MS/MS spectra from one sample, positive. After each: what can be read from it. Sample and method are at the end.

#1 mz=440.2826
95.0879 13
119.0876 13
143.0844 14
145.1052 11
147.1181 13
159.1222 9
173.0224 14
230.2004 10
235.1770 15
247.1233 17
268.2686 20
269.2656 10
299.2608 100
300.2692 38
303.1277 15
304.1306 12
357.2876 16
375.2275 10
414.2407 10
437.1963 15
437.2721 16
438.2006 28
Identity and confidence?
Ranked ion formulas (unconfirmed): C24H42NO4S+ (score 0.11, explains 59%). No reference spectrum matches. Retention time: 8.5 min.

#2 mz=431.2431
107.0895 45
119.0869 84 C9H11+
131.0871 22 C10H11+
133.0647 42 C9H9O+
133.1035 27
135.0860 26
135.1179 27 C10H15+
145.1034 35 C11H13+
159.1181 26 C12H15+
161.1362 24
170.0774 24
173.1365 24
174.0885 30
195.1405 89 C12H19O2+
196.1418 30
235.1702 28 C15H23O2+ loss of C10H12O4
317.2512 47 C21H33O2+ loss of C4H2O4
333.2437 39 C21H33O3+ loss of C4H2O3
371.2232 59 C23H31O4+ loss of C2H4O2
375.2521 23 C23H35O4+ loss of C2O2
413.2328 25 C25H33O5+ loss of H2O
431.2445 100 precursor
Best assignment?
Tentative composition C25H35O6+. (p = 0.55). Retention time: 8.6 min.

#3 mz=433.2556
107.0905 6
119.0851 8
121.1046 6
124.9935 6
133.0621 8 C7H10NaO+
195.1391 7 C12H19O2+
199.1053 6
261.2141 5
295.1498 9 C14H24NaO5+ loss of C9H14O
329.2089 11
330.2064 7
331.2221 15 C19H32NaO3+ loss of C4H6O3
332.2188 8
333.2363 11
353.2031 6
355.2221 7 C21H32NaO3+ loss of C2H6O3
357.2391 13
373.2349 20 C21H34NaO4+ loss of C2H4O2
375.2542 19
391.2414 7
431.2413 45
433.2558 100 precursor
Identity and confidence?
Tentative composition C23H38NaO6+. (p = 0.55). Retention time: 8.8 min.

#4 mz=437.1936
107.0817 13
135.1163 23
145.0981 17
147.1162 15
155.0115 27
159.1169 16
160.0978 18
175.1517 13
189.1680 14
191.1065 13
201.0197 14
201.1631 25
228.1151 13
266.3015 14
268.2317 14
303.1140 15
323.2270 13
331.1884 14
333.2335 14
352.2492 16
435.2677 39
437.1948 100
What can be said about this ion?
Tentative composition C24H30NaO6+. Another ion of the same compound would help confirm this. Retention time: 8.9 min.

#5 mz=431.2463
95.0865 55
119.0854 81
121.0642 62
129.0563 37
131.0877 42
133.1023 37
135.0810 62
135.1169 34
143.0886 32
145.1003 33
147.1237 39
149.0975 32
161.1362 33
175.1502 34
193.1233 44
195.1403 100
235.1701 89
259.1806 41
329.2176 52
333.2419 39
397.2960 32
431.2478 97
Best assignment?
Fragments with one fitting formula: 147.1237 C5H15N4O+, 95.0865 C7H11+. Formula: undetermined. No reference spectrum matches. Retention time: 8.6 min.

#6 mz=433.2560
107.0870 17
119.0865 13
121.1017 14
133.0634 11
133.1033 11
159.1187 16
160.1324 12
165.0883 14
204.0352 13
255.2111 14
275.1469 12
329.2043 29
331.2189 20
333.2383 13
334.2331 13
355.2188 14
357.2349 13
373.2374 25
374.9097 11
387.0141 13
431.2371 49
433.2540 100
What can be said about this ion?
Mass differences fit C2H4O2 to 373.2374. Fragments with one fitting formula: 107.0870 C8H11+. Formula: undetermined. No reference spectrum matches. Retention time: 9.0 min.

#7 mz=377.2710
105.0710 25 C8H9+
107.0877 31
109.1035 22
119.0880 25
121.1040 30
133.1030 46 C10H13+
135.1189 57 C10H15+
147.1198 69
149.1351 44
161.1347 51 C12H17+
163.1496 24 C12H19+
175.1496 40 C13H19+
187.1497 26 C14H19+ loss of C9H18O4
201.1648 31 C15H21+ loss of C8H16O4
215.1819 44 C16H23+ loss of C7H14O4
229.1971 30 C17H25+ loss of C6H12O4
243.2129 27 C18H27+ loss of C5H10O4
261.1882 25 C17H25O2+ loss of C6H12O2
339.2730 26
357.2831 100
358.2879 42
377.2714 44 precursor
Best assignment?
Tentative composition C23H37O4+. This scan alone may not settle the call. (p = 0.78). Retention time: 8.5 min.

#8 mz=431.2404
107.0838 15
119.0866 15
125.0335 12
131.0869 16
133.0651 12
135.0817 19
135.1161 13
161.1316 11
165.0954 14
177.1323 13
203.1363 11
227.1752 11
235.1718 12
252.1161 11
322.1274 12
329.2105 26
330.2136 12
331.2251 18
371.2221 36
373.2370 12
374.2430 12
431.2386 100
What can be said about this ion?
Mass differences fit C2H4O2 to 371.2221. Formula: undetermined. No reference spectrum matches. Retention time: 8.9 min.

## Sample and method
Sample origin: Homo sapiens
Mass spectrometer: maXis
Study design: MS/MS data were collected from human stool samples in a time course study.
This injection: method: maXis instrument, MS/MS; material: stool
Title: Human Stool Study from Human Stool
Tags: Human, Time Course, Stool
